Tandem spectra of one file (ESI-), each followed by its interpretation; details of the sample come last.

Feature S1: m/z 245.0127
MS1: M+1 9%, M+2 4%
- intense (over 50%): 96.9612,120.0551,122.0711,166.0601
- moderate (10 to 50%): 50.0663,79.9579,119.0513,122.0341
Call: Tentative composition C9H9O6S-. Much of the strong signal is not assigned to this ion. RT 3.1 min. Energy setting: 53.

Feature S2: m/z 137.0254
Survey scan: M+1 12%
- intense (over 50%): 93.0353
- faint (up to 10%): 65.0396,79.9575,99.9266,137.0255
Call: Mass differences fit CO2 to 93.0353. No formula scored well. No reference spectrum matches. RT 3.4 min. Energy setting: 53.

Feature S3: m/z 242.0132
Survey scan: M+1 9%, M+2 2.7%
- intense (over 50%): 119.0516 [C8H7O-],163.0413 [C9H7O3-],163.0608
- moderate (10 to 50%): 79.9578,135.0297
- faint (up to 10%): 58.0308 [C2H4NO-],58.0338,91.0561 [C7H7-],107.0344,134.0260 [C7H4NO2-],162.0558 [C9H8NO2-],174.2094
Call: Tentative composition C9H8NO5S-. Estimated probability 0.67. RT 3.6 min. Energy setting: 53.
Ranked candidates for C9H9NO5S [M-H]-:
- 8% [4-(3-amino-3-oxoprop-1-enyl)phenyl] hydrogen sulfate, NC(=O)C=Cc1ccc(OS(=O)(=O)O)cc1 (in silico)
- 6% NS(=O)(=O)Oc1ccc(C=CC(=O)O)cc1 (in silico)
- 3% [3-(3-amino-3-oxoprop-1-enyl)phenyl] hydrogen sulfate, NC(=O)C=Cc1cccc(OS(=O)(=O)O)c1
- 83% not listed

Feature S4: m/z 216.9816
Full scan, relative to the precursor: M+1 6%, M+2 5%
- intense (over 50%): 93.0354 [C6H5O-]
- moderate (10 to 50%): 115.0222,137.0256 [C7H5O3-]
- faint (up to 10%): 96.9609 [HO4S-],216.9816 [precursor]
Call: Tentative composition C7H5O6S-. Likely class: Organic sulfuric acids and derivatives. Estimated probability 0.82. RT 3.3 min. Energy setting: 53.

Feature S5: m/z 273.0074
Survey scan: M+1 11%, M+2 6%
- intense (over 50%): 133.0308 [C8H5O2-],134.0387,178.0282 [C9H6O4-•],193.0513 [C10H9O4-]
- moderate (10 to 50%): 59.9092,91.9734,96.9615,138.1833,149.0614 [C9H9O2-],273.0078 [precursor]
Call: Composition C10H9O7S-; not identified further. Estimated probability 1.00. RT 3.2 min. Energy setting: 53.

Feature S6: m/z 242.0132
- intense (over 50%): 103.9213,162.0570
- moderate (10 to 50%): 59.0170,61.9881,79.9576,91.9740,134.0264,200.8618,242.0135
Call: Tentative composition C9H8NO5S-. The spectrum may be mixed. RT 3.9 min. Energy setting: 53.

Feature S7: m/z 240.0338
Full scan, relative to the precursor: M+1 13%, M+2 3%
- intense (over 50%): 147.0339 [C8H5NO2-•],162.0571 [C9H8NO2-]
- moderate (10 to 50%): 79.9577,98.9571,119.0513 [C8H7O-],146.0263,160.0410 [C9H6NO2-]
- faint (up to 10%): 134.0629,161.0503
Call: Likely formula C10H11NO4S ([M-H]-, ion C10H10NO4S-). Estimated probability 0.71. RT 3.1 min. Energy setting: 53.

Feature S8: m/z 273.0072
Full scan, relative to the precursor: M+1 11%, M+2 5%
- intense (over 50%): 134.0387,178.0281 [C9H6O4-•],193.0511 [C10H9O4-]
- moderate (10 to 50%): 76.8951,79.9578,96.9610 [HO4S-],133.0311,137.0258 [C7H5O3-],149.0620 [C9H9O2-],273.0078 [precursor]
- faint (up to 10%): 55.0023
Call: Tentatively ferulic acid 4-sulfate, COc1cc(C=CC(=O)O)ccc1OS(=O)(=O)O (C10H10O7S, [M-H]-). Estimated probability 0.56. RT 2.7 min. Energy setting: 53.
Ranked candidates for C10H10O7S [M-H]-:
- 56% ferulic acid 4-sulfate, COc1cc(C=CC(=O)O)ccc1OS(=O)(=O)O
- 9% Isoferulic acid 3-sulfate, COc1ccc(C=CC(=O)O)cc1OS(=O)(=O)O
- 35% not listed

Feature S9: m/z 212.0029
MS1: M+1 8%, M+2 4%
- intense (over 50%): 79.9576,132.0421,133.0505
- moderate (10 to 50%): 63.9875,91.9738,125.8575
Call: Tentative composition C8H6NO4S-. Much of the strong signal is not assigned to this ion. RT 4.3 min. Energy setting: 53.

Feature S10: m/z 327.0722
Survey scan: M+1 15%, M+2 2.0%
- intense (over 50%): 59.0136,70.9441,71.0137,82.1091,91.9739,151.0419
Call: Tentative composition C14H15O9-. A better scan would help confirm this. RT 4.4 min. Energy setting: 53.

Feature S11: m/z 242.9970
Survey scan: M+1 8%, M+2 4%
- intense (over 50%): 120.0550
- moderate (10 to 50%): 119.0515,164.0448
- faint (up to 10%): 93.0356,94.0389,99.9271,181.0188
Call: Composition C9H7O6S-; not identified further. A better scan would help confirm this. Much of the strong signal is not assigned to this ion. RT 3.0 min. Energy setting: 53.

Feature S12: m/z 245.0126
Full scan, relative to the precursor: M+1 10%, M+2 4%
- intense (over 50%): 108.0229 [C6H4O2-•],152.0126 [C7H4O4-•],167.0359 [C8H7O4-]
- moderate (10 to 50%): 79.9578,81.9538,96.9612 [HO4S-],119.0516,121.0309,121.0672 [C8H9O-],123.0468,165.0569 [C9H9O3-]
- faint (up to 10%): 53.9529,91.9765,101.0063 [C4H5OS-],106.0437,116.0518,121.0596,145.0327 [C6H9O2S-]
Call: Likely formula C9H10O6S ([M-H]-, ion C9H9O6S-). Estimated probability 0.86. RT 3.3 min. Energy setting: 53.
Ranked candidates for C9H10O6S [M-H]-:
- 23% 2-[4-(sulfooxy)phenyl]propanoic acid, CC(C(=O)O)c1ccc(OS(=O)(=O)O)cc1
- 8% 3-(3-Hydroxyphenyl)propionic acid sulfate, O=C(O)CCc1cccc(OS(=O)(=O)O)c1
- 69% not listed

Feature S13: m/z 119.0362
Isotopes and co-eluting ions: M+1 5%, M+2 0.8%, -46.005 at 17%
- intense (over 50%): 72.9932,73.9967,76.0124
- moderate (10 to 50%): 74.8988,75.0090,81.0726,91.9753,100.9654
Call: No formula scored well. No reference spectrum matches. RT 2.8 min. Energy setting: 53.

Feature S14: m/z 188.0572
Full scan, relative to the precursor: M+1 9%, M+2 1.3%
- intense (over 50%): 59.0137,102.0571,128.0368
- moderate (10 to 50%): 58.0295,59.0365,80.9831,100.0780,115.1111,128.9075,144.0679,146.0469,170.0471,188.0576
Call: Mass differences fit H2O to 170.0471, CO2 to 144.0679, C2H4O2 to 128.0368, C3H2O3 to 102.0571. No formula scored well. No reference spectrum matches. RT 3.8 min. Energy setting: 53.

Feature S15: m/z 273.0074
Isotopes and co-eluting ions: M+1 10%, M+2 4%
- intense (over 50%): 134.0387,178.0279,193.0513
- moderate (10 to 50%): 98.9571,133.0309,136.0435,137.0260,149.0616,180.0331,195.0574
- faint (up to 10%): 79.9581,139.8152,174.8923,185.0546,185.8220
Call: Composition C10H9O7S-; not identified further. A better scan would help confirm this. RT 3.0 min. Energy setting: 53.

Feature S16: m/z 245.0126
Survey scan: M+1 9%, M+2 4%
- intense (over 50%): 119.0515 [C8H7O-],121.0674,165.0570 [C9H9O3-]
- moderate (10 to 50%): 81.9537,101.0059,106.0024,121.0310,145.0324 [C6H9O2S-]
Call: Tentative composition C9H9O6S-. A better scan would help confirm this. Estimated probability 0.71. RT 3.1 min. Energy setting: 53.
Ranked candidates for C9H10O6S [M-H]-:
- 28% 3-(3-Hydroxyphenyl)propionic acid sulfate, O=C(O)CCc1cccc(OS(=O)(=O)O)c1
- 72% not listed

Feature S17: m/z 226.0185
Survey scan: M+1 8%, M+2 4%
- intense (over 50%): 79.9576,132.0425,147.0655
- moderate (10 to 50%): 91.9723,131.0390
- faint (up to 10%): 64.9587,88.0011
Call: Tentative composition C9H8NO4S-. RT 3.0 min. Energy setting: 53.

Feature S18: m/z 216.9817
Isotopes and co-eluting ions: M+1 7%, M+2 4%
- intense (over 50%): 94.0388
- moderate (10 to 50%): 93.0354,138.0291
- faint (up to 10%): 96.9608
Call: Tentative composition C7H5O6S-. Much of the strong signal is not assigned to this ion. RT 3.8 min. Energy setting: 53.

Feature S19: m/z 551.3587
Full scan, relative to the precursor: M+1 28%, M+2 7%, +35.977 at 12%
- intense (over 50%): 375.3266,551.3586 [precursor]
- moderate (10 to 50%): 59.0137 [C2H3O2-],71.0140 [C3H3O2-],75.0090 [C2H3O3-],85.0301 [C4H5O2-],99.0098 [C4H3O3-],112.8708
- faint (up to 10%): 67.9400,70.9542,87.0094 [C3H3O3-],91.9749,100.0561,168.7932
Call: Composition C31H51O8-; not identified further. Estimated probability 0.98. RT 2.7 min. Energy setting: 53.

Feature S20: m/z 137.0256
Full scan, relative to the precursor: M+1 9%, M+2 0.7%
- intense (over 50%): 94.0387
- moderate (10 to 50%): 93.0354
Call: Mass differences fit CO2 to 93.0354. No formula scored well. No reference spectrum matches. RT 3.5 min. Energy setting: 53.

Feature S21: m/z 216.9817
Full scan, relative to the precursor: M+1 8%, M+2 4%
- intense (over 50%): 93.0354 [C6H5O-]
- moderate (10 to 50%): 137.0256 [C7H5O3-]
- faint (up to 10%): 95.0410,98.9568,139.0302
Call: Tentative composition C7H5O6S-. Estimated probability 0.80. RT 3.5 min. Energy setting: 53.
Ranked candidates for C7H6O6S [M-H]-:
- 11% 4-Hydroxybenzoic acid sulfate, O=C(O)c1ccc(OS(=O)(=O)O)cc1
- 10% 3-Hydroxybenzoic acid sulfate, O=C(O)c1cccc(OS(=O)(=O)O)c1
- 79% not listed

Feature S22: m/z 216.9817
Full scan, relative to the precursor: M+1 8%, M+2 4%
- intense (over 50%): 93.0354 [C6H5O-]
- moderate (10 to 50%): 137.0256 [C7H5O3-]
- faint (up to 10%): 79.9577,94.0389,124.0176,139.0306,139.0411
Call: Tentative composition C7H5O6S-. Likely class: Organic sulfuric acids and derivatives. Estimated probability 0.80. RT 3.8 min. Energy setting: 53.
Ranked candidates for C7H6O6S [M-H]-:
- 11% 4-Hydroxybenzoic acid sulfate, O=C(O)c1ccc(OS(=O)(=O)O)cc1
- 10% 3-Hydroxybenzoic acid sulfate, O=C(O)c1cccc(OS(=O)(=O)O)c1
- 79% not listed

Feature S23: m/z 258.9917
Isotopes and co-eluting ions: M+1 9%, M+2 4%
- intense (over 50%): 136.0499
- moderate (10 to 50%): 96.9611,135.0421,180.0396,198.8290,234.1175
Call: Composition C9H7O7S-; not identified further. A better scan would help confirm this. Much of the strong signal is not assigned to this ion. RT 4.2 min. Energy setting: 53.

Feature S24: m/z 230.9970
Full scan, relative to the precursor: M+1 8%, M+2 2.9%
- intense (over 50%): 151.0412 [C8H7O3-]
- moderate (10 to 50%): 92.0276 [C6H4O-•],95.0149 [C5H3O2-],108.0231,136.0179 [C7H4O3-•]
- faint (up to 10%): 79.0191 [C5H3O-],216.1063,230.9969 [precursor]
Call: Tentative composition C8H7O6S-. Estimated probability 0.89. RT 2.7 min. Energy setting: 53.
Ranked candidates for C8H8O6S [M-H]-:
- 22% methyl-4-hydroxybenzoate O-sulfate, COC(=O)c1ccc(OS(=O)(=O)O)cc1
- 4% Vanillin-4-sulfate, COc1cc(C=O)ccc1OS(=O)(=O)O
- 74% not listed

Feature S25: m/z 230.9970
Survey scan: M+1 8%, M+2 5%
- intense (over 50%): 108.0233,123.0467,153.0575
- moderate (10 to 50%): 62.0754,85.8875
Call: Tentative composition C8H7O6S-. A better scan would help confirm this. Much of the strong signal is not assigned to this ion. RT 2.8 min. Energy setting: 53.

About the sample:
Organism or sample type: Rattus norvegicus
Mass spectrometer: Thermo Q Exactive Orbitrap
Sample metadata: health: control (group housed); material: serum; treatment: fluoxetine; dose: 15 mg/kg/day; time: 3 weeks treatment; group: Control
Project: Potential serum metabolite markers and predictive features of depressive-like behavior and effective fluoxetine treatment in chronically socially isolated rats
